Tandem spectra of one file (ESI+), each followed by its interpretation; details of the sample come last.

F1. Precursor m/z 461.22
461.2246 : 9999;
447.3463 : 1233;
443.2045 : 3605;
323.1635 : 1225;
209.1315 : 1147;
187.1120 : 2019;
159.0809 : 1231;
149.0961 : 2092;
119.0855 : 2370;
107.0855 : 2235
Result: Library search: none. Formula: undetermined. Small ions: 119.0855 C9H11+, 107.0855 C8H11+. Eluted at 8.1 min.

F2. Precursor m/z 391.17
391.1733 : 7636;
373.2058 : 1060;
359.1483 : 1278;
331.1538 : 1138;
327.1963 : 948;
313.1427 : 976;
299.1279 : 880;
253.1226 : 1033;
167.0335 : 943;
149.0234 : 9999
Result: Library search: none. Formula: undetermined. Eluted at 8.1 min.

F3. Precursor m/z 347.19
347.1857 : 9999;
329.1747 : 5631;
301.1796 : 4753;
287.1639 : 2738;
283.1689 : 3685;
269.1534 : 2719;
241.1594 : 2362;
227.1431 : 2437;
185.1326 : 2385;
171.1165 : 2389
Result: Likely calcium adduct ion: CaC16H34NO2Cl+. Estimated probability 0.62. Eluted at 8.1 min.

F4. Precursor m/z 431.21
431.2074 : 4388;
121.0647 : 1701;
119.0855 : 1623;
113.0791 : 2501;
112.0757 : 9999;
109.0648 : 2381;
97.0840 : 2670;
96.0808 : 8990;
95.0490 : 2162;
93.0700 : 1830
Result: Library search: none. Formula: undetermined. Small ions: 119.0855 C9H11+, 96.0808 C6H10N+, 93.0700 C7H9+. Eluted at 8.2 min.

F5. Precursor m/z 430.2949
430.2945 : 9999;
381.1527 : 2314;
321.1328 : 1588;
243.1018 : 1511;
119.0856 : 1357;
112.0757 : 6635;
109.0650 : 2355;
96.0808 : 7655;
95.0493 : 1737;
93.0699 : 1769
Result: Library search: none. Formula: undetermined. Small ions: 119.0856 C9H11+, 109.0650 C7H9O+, 96.0808 C6H10N+, 95.0493 C6H7O+, 93.0699 C7H9+. Eluted at 8.2 min.

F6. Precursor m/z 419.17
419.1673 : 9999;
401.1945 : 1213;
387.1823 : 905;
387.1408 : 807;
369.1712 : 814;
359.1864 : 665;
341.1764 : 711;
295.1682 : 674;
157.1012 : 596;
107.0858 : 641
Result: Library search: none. Formula: undetermined. Small ions: 107.0858 C8H11+. Eluted at 8.3 min.

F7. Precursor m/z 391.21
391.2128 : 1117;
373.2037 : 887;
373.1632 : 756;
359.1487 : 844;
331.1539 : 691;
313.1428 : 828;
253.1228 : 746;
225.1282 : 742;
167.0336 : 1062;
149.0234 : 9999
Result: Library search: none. Formula: undetermined. Eluted at 8.3 min.

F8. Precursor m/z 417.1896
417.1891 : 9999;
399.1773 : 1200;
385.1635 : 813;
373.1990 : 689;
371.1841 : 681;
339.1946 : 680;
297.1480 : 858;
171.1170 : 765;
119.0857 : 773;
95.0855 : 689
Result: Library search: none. Formula: undetermined. Small ions: 171.1170 C13H15+, 119.0857 C9H11+, 95.0855 C7H11+. Eluted at 8.3 min.

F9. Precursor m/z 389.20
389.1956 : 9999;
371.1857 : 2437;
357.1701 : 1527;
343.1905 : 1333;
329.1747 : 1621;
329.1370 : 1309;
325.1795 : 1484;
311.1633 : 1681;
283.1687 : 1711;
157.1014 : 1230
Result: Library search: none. Formula: undetermined. Eluted at 8.4 min.

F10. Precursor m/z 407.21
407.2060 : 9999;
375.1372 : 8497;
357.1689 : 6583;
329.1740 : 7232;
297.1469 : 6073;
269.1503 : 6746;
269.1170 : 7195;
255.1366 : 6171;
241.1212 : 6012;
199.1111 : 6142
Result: Likely calcium adduct ion: CaC18H38NO4Cl+. Estimated probability 0.68. Eluted at 8.4 min.

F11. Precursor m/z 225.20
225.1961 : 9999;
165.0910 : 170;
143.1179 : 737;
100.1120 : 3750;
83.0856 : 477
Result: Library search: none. Formula: undetermined. Eluted at 8.4 min.

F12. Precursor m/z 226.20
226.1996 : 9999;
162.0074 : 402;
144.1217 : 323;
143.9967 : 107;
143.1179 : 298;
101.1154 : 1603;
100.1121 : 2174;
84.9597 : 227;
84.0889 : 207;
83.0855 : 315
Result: Likely Dicyclohexylurea, O=C(NC1CCCCC1)NC1CCCCC1 (C13H24N2O, [M+H]+). Class: Organic carbonic acids and derivatives. The selected precursor is its M+1 isotope peak. Estimated probability 0.88. Eluted at 8.4 min.

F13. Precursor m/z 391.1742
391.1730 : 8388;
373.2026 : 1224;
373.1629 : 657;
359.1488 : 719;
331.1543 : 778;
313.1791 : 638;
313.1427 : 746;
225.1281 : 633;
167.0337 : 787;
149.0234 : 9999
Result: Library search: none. Formula: undetermined. Eluted at 8.4 min.

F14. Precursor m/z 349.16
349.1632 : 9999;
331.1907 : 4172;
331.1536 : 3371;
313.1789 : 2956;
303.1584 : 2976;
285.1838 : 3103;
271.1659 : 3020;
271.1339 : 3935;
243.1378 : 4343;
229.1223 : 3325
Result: Likely calcium adduct ion: CaC14H31NO4S+. Estimated probability 0.60. Eluted at 8.5 min.

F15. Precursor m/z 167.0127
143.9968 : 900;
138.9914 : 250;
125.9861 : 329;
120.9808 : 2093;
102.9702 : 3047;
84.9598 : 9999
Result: Reads as inorganic or metal-containing ion. Estimated probability 0.80. Eluted at 8.5 min.

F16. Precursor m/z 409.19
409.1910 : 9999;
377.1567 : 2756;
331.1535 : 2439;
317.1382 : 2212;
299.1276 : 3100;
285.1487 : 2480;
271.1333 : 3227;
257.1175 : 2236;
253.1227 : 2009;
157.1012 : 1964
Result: Likely calcium adduct ion: CaC17H36NO5Cl+. Estimated probability 0.66. Eluted at 8.5 min.

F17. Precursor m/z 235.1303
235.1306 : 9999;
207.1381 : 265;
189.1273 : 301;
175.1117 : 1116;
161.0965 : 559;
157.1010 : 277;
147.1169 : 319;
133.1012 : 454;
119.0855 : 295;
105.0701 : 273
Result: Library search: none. Formula: undetermined. Eluted at 8.6 min.

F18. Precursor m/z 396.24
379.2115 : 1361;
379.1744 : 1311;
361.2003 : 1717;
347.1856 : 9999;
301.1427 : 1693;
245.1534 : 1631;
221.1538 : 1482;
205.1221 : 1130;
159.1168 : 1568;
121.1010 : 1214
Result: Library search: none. Formula: undetermined. Small ions: 159.1168 C12H15+, 121.1010 C9H13+. Eluted at 8.6 min.

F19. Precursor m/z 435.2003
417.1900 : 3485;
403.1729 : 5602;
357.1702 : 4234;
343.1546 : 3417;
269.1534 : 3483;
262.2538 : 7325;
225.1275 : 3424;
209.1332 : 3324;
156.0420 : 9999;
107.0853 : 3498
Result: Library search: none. Formula: undetermined. Small ions: 107.0853 C8H11+. Eluted at 8.8 min.

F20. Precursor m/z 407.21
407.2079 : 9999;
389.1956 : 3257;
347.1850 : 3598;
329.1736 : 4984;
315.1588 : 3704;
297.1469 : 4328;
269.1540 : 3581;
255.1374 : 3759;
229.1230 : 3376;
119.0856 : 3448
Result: Likely calcium adduct ion: CaC16H37N3O4S+. Estimated probability 0.71. Eluted at 8.8 min.

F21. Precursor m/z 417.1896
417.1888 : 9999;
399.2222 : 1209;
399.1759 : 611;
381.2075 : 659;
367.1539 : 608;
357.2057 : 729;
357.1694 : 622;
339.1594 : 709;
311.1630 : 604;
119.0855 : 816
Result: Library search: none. Formula: undetermined. Small ions: 119.0855 C9H11+. Eluted at 8.8 min.

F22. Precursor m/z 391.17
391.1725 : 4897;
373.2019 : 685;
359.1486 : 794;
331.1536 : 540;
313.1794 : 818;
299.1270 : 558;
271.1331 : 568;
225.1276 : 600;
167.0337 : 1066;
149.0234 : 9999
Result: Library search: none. Formula: undetermined. Eluted at 8.8 min.

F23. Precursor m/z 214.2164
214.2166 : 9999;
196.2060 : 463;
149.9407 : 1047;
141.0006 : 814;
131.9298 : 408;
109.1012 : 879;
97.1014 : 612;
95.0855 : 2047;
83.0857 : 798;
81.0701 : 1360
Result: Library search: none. Formula: undetermined. Small ions: 97.1014 C7H13+, 83.0857 C6H11+. Eluted at 8.9 min.

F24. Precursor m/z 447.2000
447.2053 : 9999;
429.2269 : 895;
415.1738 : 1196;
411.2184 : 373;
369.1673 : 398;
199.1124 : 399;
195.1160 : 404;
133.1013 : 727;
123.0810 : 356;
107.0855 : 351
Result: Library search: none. Formula: undetermined. Small ions: 133.1013 C10H13+, 123.0810 C8H11O+, 107.0855 C8H11+. Eluted at 8.9 min.

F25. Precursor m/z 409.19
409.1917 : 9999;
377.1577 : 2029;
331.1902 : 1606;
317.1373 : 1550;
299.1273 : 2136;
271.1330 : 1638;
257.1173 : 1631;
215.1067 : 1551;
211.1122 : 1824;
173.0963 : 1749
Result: Likely calcium adduct ion: CaC17H36NO5Cl+. Estimated probability 0.66. Eluted at 8.9 min.

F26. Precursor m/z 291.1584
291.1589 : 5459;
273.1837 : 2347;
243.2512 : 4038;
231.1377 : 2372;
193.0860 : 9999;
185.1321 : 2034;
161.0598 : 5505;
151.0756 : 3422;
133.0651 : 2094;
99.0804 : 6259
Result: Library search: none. Formula: undetermined. Eluted at 8.9 min.

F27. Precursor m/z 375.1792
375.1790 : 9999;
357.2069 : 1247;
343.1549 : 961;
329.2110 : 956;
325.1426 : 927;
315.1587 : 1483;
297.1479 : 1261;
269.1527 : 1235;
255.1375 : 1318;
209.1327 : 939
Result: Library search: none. Formula: undetermined. Eluted at 8.9 min.

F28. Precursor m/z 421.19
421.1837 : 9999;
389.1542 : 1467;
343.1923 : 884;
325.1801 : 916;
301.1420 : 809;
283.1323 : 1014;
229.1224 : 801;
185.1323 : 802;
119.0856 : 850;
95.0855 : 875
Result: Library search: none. Formula: undetermined. Small ions: 119.0856 C9H11+, 95.0855 C7H11+. Eluted at 8.9 min.

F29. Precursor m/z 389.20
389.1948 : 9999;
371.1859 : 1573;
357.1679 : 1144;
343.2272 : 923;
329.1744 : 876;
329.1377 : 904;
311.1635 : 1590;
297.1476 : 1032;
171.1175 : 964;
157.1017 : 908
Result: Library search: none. Formula: undetermined. Small ions: 171.1175 C13H15+. Eluted at 9.0 min.

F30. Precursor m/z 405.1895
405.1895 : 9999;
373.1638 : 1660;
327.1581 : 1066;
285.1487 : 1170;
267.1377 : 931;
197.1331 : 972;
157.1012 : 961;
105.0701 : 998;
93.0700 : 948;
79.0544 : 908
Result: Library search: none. Formula: undetermined. Small ions: 105.0701 C8H9+, 93.0700 C7H9+, 79.0544 C6H7+. Eluted at 9.0 min.

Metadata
Source given for the study: environmental samples
Mass spectrometer: Q Exactive
Preparation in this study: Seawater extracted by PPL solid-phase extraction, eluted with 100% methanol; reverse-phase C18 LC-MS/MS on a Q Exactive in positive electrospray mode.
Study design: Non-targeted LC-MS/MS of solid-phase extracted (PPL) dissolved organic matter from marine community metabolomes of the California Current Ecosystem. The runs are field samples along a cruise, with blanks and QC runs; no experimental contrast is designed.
Run details: method: C18 reverse phase, positive ESI, Q Exactive; extract: PPL solid-phase extraction, methanol elution; latitude and longitude as deposited: 34.85 N, 121.60 W; material: seawater dissolved organic matter
Title: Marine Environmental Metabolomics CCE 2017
